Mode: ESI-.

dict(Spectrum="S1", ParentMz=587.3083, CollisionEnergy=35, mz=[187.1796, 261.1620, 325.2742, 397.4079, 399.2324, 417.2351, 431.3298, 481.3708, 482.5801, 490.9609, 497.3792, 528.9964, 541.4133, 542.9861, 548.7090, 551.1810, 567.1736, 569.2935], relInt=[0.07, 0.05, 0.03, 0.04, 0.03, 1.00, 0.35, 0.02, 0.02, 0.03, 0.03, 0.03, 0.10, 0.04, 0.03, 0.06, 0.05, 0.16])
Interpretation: Tentative formulas, best first: C23H48N4O11P- (score 0.23, explains 48%). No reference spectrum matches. Retention 72.8 min.

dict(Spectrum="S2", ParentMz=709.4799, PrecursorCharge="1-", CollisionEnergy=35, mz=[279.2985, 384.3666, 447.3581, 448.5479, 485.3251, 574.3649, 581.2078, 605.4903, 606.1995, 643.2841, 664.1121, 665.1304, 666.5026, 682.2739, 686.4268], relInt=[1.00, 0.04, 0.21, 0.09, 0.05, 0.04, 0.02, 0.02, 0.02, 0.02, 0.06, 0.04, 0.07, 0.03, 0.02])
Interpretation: Ion formula probably C40H70O8P-. A better scan would help confirm this. Much of the strong signal is not assigned to this ion. Retention 72.8 min.

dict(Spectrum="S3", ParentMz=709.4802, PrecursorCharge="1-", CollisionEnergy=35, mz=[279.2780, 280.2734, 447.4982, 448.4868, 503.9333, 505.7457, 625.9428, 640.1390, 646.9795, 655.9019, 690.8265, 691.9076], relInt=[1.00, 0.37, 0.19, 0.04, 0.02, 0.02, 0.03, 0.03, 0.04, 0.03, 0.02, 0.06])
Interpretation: Ion formula probably C40H70O8P-. A better scan would help confirm this. Much of the strong signal is not assigned to this ion. Retention 72.8 min.

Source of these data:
Mass spectrometer: LTQ-FT (Thermo Fisher Scientific)
Run details: blank injection
Project: LC-MS analysis of parsley
